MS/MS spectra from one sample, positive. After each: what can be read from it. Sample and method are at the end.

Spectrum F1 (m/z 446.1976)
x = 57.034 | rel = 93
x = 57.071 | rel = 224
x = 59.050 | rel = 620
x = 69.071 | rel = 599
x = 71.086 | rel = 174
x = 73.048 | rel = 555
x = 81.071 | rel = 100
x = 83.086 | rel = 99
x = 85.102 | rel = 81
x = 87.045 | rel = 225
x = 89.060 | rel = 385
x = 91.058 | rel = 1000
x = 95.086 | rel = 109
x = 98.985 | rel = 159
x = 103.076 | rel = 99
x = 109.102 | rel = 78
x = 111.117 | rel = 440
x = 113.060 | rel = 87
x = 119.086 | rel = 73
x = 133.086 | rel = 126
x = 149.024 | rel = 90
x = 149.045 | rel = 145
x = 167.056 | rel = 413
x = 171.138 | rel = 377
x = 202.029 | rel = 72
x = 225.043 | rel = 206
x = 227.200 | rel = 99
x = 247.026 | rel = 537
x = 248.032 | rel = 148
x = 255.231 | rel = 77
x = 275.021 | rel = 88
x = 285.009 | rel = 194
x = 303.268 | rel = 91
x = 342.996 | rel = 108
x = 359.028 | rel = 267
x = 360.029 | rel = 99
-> By mass alone: 119.086 C9H11+, 113.060 C6H9O2+, 111.117 C8H15+, 109.102 C8H13+, 103.076 C5H11O2+, 95.086 C7H11+, 89.060 C4H9O2+, 87.045 C4H7O2+, 85.102 C6H13+, 83.086 C6H11+, 81.071 C6H9+, 71.086 C5H11+, 69.071 C5H9+, 59.050 C3H7O+, 57.071 C4H9+, 57.034 C3H5O+. It comes off at 1855 s.

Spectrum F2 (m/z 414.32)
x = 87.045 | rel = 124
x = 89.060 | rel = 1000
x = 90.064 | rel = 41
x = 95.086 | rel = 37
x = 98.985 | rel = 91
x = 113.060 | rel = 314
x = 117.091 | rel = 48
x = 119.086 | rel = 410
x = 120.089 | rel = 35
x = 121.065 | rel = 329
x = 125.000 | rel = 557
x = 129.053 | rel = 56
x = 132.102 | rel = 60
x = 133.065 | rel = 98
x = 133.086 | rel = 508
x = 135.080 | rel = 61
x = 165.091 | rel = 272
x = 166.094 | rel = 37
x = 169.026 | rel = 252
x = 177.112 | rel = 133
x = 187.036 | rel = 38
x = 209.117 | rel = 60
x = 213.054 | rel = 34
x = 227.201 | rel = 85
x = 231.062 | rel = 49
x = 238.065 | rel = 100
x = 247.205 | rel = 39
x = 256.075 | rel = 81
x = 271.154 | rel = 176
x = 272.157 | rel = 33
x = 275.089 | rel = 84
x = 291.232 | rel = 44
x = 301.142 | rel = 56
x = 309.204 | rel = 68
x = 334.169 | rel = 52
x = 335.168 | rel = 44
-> By mass alone: 121.065 C8H9O+, 119.086 C9H11+, 113.060 C6H9O2+, 89.060 C4H9O2+, 87.045 C4H7O2+. It comes off at 1855 s.

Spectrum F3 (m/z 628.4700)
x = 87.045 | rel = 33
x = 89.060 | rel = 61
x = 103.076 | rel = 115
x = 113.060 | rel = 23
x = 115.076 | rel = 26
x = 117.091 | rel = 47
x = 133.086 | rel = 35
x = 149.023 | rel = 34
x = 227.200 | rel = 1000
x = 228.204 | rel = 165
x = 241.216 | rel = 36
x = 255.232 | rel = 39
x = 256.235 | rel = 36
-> By mass alone: 103.076 C5H11O2+, 89.060 C4H9O2+. It comes off at 1856 s.

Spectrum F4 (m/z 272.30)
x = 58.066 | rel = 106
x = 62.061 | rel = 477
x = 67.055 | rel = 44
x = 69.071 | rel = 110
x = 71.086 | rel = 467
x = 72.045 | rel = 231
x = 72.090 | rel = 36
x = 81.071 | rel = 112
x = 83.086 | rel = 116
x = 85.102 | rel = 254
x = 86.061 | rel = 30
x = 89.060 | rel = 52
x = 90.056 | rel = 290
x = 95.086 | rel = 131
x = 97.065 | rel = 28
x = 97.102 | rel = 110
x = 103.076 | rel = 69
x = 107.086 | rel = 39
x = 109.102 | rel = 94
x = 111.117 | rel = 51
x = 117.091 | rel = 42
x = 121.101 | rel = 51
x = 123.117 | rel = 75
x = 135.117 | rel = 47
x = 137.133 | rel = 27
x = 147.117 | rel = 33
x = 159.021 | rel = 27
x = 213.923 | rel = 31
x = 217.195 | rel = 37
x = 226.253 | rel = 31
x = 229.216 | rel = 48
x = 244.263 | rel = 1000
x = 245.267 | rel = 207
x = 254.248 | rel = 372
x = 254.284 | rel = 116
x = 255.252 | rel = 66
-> By mass alone: 72.045 C3H6NO+, 71.086 C5H11+, 69.071 C5H9+, 62.061 C2H8NO+, 58.066 C3H8N+. It comes off at 1857 s.

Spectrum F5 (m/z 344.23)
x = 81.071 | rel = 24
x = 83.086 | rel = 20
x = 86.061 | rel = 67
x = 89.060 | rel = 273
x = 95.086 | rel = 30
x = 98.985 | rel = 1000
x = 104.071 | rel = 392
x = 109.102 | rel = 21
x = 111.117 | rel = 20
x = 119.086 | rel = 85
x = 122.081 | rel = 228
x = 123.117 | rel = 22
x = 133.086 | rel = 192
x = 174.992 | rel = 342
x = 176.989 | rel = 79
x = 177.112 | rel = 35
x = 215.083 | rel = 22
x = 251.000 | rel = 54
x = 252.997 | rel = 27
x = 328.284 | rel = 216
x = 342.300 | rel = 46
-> By mass alone: 122.081 C4H12NO3+, 119.086 C9H11+, 104.071 C4H10NO2+, 89.060 C4H9O2+, 86.061 C4H8NO+. It comes off at 1857 s.

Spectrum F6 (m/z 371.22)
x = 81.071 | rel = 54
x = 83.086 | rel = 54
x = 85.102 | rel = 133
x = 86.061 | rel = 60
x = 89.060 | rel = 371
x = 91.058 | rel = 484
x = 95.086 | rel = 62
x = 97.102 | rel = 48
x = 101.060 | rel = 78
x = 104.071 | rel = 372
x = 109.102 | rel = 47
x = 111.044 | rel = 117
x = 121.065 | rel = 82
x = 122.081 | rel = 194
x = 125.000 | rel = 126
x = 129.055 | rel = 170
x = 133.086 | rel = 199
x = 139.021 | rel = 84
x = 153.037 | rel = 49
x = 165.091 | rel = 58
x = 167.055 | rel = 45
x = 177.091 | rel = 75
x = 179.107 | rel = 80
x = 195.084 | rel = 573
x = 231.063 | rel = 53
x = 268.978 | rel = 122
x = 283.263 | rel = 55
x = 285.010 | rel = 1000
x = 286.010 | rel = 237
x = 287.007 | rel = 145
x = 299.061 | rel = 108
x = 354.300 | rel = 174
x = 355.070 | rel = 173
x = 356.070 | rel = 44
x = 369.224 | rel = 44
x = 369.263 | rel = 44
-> By mass alone: 122.081 C4H12NO3+, 121.065 C8H9O+, 111.044 C6H7O2+, 104.071 C4H10NO2+, 101.060 C5H9O2+, 95.086 C7H11+, 89.060 C4H9O2+, 86.061 C4H8NO+, 85.102 C6H13+, 83.086 C6H11+, 81.071 C6H9+. It comes off at 1857 s.

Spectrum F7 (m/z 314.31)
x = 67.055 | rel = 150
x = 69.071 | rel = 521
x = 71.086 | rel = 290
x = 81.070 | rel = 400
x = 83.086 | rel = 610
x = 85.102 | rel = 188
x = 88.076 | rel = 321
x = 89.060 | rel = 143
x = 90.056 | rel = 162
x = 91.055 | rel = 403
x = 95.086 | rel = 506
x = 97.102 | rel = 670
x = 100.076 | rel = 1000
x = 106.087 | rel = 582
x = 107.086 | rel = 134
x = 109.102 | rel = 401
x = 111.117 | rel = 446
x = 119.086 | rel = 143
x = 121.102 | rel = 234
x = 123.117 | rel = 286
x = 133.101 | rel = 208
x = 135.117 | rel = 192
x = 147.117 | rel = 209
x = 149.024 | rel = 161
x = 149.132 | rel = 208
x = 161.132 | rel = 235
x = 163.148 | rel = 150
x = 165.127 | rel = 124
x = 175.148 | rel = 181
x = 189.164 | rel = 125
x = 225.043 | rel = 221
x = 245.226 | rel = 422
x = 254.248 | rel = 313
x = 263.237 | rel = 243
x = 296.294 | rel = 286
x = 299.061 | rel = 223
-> By mass alone: 111.117 C8H15+, 109.102 C8H13+, 107.086 C8H11+, 106.087 C4H12NO2+, 100.076 C5H10NO+, 97.102 C7H13+, 95.086 C7H11+, 91.055 C7H7+, 90.056 C3H8NO2+, 89.060 C4H9O2+, 88.076 C4H10NO+, 85.102 C6H13+, 83.086 C6H11+, 81.070 C6H9+, 71.086 C5H11+, 69.071 C5H9+, 67.055 C5H7+. It comes off at 1857 s.

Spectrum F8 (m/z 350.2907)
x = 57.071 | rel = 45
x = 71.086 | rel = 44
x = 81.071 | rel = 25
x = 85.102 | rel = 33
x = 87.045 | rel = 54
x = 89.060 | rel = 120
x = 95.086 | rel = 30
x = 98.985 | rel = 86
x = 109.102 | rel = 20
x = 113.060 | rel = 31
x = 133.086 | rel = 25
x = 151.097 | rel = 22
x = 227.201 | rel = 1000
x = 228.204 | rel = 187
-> By mass alone: 89.060 C4H9O2+, 87.045 C4H7O2+. It comes off at 1858 s.

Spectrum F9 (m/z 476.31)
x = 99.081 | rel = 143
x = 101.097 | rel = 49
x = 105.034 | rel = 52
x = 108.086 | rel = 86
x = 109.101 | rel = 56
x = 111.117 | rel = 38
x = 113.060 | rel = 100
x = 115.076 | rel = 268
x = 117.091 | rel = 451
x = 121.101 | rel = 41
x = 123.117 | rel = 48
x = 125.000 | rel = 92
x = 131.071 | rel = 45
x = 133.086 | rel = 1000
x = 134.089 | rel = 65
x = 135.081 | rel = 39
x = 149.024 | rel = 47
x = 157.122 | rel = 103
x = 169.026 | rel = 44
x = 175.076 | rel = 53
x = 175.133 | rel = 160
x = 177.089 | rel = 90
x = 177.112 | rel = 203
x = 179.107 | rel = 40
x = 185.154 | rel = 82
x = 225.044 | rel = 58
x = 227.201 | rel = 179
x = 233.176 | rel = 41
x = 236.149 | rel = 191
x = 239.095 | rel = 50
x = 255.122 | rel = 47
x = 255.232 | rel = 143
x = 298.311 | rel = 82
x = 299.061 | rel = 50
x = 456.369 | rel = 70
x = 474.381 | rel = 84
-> By mass alone: 117.091 C6H13O2+, 115.076 C6H11O2+, 113.060 C6H9O2+, 109.101 C8H13+, 99.081 C6H11O+. It comes off at 1858 s.

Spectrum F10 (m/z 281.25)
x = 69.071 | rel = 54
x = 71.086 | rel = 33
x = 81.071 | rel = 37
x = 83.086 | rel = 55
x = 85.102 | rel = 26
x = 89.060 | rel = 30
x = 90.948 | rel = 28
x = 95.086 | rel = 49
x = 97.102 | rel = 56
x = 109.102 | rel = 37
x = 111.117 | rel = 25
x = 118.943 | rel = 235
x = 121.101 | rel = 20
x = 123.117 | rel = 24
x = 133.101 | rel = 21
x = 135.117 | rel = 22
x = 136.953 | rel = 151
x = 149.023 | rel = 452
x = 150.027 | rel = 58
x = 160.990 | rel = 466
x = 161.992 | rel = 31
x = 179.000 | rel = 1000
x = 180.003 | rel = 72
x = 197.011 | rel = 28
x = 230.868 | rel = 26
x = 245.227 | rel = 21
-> By mass alone: 97.102 C7H13+, 83.086 C6H11+, 69.071 C5H9+. It comes off at 1858 s.

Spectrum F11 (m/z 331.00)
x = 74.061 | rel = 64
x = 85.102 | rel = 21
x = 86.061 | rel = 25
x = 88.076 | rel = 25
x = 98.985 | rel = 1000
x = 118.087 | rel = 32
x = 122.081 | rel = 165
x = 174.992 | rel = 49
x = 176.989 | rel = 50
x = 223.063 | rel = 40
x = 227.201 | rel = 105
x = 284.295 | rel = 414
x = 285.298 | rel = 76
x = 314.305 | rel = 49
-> By mass alone: 122.081 C4H12NO3+, 74.061 C3H8NO+. It comes off at 1858 s.

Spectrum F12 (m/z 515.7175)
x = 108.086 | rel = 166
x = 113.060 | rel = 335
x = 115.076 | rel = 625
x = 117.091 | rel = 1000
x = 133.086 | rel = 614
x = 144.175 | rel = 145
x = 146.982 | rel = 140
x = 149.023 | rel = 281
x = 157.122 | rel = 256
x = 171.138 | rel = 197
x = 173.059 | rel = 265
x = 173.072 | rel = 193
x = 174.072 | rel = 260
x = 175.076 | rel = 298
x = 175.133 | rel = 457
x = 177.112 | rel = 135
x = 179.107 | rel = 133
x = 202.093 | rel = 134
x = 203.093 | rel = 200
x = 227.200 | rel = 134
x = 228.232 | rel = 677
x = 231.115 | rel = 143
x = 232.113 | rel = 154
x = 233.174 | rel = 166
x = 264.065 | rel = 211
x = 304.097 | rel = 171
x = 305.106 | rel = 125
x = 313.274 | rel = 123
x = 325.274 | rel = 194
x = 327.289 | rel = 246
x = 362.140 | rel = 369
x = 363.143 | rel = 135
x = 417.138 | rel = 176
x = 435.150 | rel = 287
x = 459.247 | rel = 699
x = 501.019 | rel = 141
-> By mass alone: 117.091 C6H13O2+, 115.076 C6H11O2+, 113.060 C6H9O2+. It comes off at 1860 s.

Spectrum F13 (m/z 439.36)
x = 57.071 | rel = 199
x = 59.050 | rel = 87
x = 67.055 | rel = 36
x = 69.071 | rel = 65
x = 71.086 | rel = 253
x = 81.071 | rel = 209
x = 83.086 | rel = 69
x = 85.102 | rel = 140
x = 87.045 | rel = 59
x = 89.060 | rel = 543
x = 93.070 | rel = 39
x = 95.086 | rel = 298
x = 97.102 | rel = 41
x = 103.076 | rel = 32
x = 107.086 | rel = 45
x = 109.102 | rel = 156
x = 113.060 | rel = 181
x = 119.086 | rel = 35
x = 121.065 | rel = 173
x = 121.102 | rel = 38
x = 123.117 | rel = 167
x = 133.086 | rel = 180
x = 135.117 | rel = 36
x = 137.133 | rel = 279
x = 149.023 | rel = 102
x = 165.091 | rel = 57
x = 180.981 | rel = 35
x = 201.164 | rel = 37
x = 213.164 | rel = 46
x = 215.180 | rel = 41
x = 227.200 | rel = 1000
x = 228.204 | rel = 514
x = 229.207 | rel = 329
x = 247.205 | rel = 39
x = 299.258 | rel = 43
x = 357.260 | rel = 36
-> By mass alone: 123.117 C9H15+, 121.065 C8H9O+, 113.060 C6H9O2+, 109.102 C8H13+, 95.086 C7H11+, 89.060 C4H9O2+, 87.045 C4H7O2+, 85.102 C6H13+, 83.086 C6H11+, 81.071 C6H9+, 71.086 C5H11+, 69.071 C5H9+, 59.050 C3H7O+, 57.071 C4H9+. It comes off at 1861 s.

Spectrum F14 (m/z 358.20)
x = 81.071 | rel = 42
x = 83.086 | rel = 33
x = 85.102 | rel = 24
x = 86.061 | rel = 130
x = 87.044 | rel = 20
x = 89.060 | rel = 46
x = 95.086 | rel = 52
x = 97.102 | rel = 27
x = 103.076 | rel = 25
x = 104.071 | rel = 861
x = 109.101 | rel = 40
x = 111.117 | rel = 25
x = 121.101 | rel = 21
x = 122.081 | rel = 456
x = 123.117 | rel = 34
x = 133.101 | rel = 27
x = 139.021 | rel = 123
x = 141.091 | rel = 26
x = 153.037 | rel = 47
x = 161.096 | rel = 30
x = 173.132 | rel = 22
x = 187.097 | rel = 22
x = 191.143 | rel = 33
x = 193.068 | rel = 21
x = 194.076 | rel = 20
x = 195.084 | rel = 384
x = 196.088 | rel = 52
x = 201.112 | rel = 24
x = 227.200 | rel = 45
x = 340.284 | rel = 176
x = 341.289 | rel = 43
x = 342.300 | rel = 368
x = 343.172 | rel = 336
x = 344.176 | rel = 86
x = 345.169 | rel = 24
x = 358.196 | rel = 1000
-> By mass alone: 122.081 C4H12NO3+, 104.071 C4H10NO2+, 95.086 C7H11+, 89.060 C4H9O2+, 86.061 C4H8NO+. It comes off at 1862 s.

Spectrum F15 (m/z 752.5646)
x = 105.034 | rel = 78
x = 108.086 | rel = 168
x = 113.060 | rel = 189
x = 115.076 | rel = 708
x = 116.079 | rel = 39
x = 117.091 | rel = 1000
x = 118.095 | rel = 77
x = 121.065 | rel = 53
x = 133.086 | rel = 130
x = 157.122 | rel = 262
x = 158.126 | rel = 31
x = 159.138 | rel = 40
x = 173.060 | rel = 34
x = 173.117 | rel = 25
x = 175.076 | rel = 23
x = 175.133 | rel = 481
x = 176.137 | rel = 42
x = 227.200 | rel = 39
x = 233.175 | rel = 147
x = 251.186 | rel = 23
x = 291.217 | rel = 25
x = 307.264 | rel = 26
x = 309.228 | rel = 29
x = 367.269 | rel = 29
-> By mass alone: 121.065 C8H9O+, 117.091 C6H13O2+, 115.076 C6H11O2+, 113.060 C6H9O2+. It comes off at 1862 s.

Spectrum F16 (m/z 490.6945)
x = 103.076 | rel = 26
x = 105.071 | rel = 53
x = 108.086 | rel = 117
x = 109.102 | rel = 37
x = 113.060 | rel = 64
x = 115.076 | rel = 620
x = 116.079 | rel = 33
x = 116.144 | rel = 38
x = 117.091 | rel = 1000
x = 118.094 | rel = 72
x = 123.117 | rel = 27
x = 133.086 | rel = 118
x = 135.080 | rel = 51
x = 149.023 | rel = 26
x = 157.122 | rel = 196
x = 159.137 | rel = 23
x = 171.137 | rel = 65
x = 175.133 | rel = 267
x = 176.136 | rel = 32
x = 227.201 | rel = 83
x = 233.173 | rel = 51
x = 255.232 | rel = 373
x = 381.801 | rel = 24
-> By mass alone: 117.091 C6H13O2+, 115.076 C6H11O2+, 113.060 C6H9O2+, 105.071 C8H9+. It comes off at 1864 s.

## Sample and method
Sample origin: Theonella swinhoei
Instrument: Q Exactive
Preparation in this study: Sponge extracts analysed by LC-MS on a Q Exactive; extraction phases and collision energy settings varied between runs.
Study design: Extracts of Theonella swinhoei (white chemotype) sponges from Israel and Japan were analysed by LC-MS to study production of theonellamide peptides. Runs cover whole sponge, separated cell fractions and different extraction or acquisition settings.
Study: Theonella swinhoei (white chemotype)
Accession: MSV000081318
